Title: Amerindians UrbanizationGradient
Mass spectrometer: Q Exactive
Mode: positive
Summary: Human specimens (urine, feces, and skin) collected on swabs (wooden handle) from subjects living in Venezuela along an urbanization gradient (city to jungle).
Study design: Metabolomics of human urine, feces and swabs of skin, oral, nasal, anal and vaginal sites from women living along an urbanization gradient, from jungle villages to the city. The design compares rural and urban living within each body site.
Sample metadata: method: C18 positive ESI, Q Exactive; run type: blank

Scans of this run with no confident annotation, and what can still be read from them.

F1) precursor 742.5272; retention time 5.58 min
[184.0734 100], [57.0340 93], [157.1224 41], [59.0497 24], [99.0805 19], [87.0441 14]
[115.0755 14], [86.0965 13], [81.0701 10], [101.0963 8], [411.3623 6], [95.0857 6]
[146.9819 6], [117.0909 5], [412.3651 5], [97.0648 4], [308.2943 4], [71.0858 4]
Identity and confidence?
Fragments with one fitting formula: 157.1224 C9H17O2+, 59.0497 C3H7O+, 57.0340 C3H5O+. Tentative formulas, best first: C44H72NO8+ (94% of fragment height). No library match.

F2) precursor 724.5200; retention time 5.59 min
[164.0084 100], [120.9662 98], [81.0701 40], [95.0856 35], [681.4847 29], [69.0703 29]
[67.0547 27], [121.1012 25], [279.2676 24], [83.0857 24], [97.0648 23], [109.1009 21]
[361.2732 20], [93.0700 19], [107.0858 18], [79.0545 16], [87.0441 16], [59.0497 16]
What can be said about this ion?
Peaks explained: 164.0084 C2H8NNaO4P+, 95.0856 C7H11+, 81.0701 C6H9+. Tentatively the lipid PE O-34:2 (C39H76NO7P, [M+Na]+).

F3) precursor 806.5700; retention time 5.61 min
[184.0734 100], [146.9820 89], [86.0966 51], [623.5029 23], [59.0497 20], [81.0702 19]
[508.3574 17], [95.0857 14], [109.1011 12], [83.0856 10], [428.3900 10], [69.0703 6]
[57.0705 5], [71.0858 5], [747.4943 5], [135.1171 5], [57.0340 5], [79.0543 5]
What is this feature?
Assigned ions: 146.9820 C2H5NaO4P+, 86.0966 C5H12N+, 81.0702 C6H9+, 59.0497 C3H7O+. Best ion formula, uncertain: C44H82NNaO8P+.

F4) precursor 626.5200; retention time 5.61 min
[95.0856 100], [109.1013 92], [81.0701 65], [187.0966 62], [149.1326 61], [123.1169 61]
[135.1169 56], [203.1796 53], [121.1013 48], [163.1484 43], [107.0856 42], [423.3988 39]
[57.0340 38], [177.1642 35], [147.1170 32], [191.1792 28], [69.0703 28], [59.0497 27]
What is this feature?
Best ion formula, uncertain: C33H72NO9+. This spectrum alone may not be enough to confirm it.

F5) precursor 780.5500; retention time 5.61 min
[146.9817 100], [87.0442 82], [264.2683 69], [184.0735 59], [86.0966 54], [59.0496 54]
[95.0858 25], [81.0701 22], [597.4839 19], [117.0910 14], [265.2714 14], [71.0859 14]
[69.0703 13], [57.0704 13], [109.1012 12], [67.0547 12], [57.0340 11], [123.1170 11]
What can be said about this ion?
Likely formula C42H80NO8P ([M+Na]+, ion C42H80NNaO8P+). A better scan would help confirm this.

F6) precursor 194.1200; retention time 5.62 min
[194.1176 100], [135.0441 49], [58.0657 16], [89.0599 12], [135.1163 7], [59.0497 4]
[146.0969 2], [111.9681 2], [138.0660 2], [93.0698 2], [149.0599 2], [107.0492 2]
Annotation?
Likely formula C11H15NO2 ([M+H]+, ion C11H16NO2+).
Possible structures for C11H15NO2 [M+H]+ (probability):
- Butyl 4-aminobenzoate, CCCCOC(=O)c1ccc(N)cc1 0.20
- pentyl pyridine-4-carboxylate, CCCCCOC(=O)c1ccncc1 0.04
- not listed 0.76

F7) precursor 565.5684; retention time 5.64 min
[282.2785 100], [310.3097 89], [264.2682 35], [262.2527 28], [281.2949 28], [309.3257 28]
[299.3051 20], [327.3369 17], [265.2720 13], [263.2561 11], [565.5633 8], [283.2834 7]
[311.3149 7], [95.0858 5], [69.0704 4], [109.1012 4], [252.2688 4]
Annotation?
Fragment formulas: 310.3097 C20H40NO+, 282.2785 C18H36NO+, 264.2682 C18H34N+. [M+H]+ of C36H72N2O2; probably N-[2-(hexadecanoylamino)ethyl]octadecanamide, CCCCCCCCCCCCCCCCCC(=O)NCCNC(=O)CCCCCCCCCCCCCCC or a near isomer.
Possible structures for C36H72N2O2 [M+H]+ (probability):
- N-[2-(hexadecanoylamino)ethyl]octadecanamide, CCCCCCCCCCCCCCCCCC(=O)NCCNC(=O)CCCCCCCCCCCCCCC 0.71
- not listed 0.29

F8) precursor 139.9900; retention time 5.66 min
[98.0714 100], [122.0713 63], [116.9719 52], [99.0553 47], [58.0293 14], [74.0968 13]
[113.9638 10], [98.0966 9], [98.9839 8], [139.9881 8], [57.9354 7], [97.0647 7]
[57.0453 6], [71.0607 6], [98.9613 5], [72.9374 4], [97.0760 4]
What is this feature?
Formula: undetermined. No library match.

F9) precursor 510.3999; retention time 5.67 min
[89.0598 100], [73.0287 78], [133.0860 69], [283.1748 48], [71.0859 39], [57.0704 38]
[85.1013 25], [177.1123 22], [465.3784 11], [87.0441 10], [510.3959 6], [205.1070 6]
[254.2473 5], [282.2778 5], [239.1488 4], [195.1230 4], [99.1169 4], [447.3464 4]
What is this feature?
Precursor loses CH3NO to 465.3784. Likely formula C26H52O8 ([M+NH4]+, ion C26H56NO8+).
Possible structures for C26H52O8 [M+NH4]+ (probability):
- CCCCCCCCCCCCCC(=O)OCCOCCOCCOCCOCCOCCO 0.30
- not listed 0.70

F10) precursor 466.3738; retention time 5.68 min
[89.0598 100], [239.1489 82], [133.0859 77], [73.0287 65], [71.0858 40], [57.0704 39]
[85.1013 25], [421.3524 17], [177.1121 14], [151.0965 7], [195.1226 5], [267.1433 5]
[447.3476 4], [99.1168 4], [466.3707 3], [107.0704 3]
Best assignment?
Precursor loses CH3NO to 421.3524. Likely formula C24H48O7 ([M+NH4]+, ion C24H52NO7+). Likely class: Carboxylic acids and derivatives.
Possible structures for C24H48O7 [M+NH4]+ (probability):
- CCCCCCCCCCCCCC(=O)OCCOCCOCCOCCOCCO 0.07
- CCCCCCCCCCCCCOCCOCCOCCOCCOCCOC=O (in silico) 0.07
- CCCCCCCCCCCCOCCOCCOCCOCCOCCOC(C)=O 0.04
- not listed 0.82

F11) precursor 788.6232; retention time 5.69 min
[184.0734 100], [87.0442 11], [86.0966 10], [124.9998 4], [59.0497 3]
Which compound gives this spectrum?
Fragments with one fitting formula: 87.0442 C4H7O2+, 86.0966 C5H12N+. Formula: undetermined. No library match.

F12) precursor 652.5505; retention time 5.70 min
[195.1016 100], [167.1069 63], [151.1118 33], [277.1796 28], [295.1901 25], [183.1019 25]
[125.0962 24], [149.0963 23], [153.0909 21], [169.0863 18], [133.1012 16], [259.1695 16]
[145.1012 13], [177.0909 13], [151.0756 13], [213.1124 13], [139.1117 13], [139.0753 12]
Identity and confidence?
Fragments with one fitting formula: 151.1118 C10H15O+, 149.0963 C10H13O+, 125.0962 C8H13O+. Tentative formulas, best first: C39H74NO6+ (100% of fragment height). Top candidate: [M+NH4]+ of C39H70O6. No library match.

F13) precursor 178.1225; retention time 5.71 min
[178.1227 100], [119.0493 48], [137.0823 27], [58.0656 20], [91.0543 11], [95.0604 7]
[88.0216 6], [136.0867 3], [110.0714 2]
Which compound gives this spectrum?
Precursor loses C3H9N to 119.0493. Main product ions: 119.0493 C8H7O+, 91.0543 C7H7+, 58.0656 C3H8N+. Likely formula C11H16NO ([M]+, ion C11H16NO+).
Possible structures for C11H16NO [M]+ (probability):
- (2-formylphenyl)methyl-trimethylazanium, C[N+](C)(C)Cc1ccccc1C=O 0.18
- trimethyl(phenacyl)azanium, C[N+](C)(C)CC(=O)c1ccccc1 0.18
- (3-formylphenyl)methyl-trimethylazanium, C[N+](C)(C)Cc1cccc(C=O)c1 0.16
- (4-formylphenyl)methyl-trimethylazanium, C[N+](C)(C)Cc1ccc(C=O)cc1 0.05
- not listed 0.43

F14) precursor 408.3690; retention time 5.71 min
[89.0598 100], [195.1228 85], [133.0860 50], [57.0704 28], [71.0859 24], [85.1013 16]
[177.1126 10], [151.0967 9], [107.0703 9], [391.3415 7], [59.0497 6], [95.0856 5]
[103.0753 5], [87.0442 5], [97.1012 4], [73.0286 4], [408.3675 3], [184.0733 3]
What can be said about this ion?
[M+NH4]+ of C22H46O5; a weak lead is 2-[2-[2-(2-tetradecoxyethoxy)ethoxy]ethoxy]ethanol, CCCCCCCCCCCCCCOCCOCCOCCOCCO or something close to it. Likely class: Organooxygen compounds.
Possible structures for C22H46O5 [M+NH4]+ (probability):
- 2-[2-[2-(2-tetradecoxyethoxy)ethoxy]ethoxy]ethanol, CCCCCCCCCCCCCCOCCOCCOCCOCCO 0.62
- not listed 0.38

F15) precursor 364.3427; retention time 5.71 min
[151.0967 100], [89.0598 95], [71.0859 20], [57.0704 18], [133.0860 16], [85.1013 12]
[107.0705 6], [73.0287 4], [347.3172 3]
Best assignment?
[M+NH4]+ of C20H42O4; a weak lead is 2-[2-(2-tetradecoxyethoxy)ethoxy]ethanol, CCCCCCCCCCCCCCOCCOCCOCCO or something close to it.
Possible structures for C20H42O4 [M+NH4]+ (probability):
- 2-[2-(2-tetradecoxyethoxy)ethoxy]ethanol, CCCCCCCCCCCCCCOCCOCCOCCO 0.59
- not listed 0.41
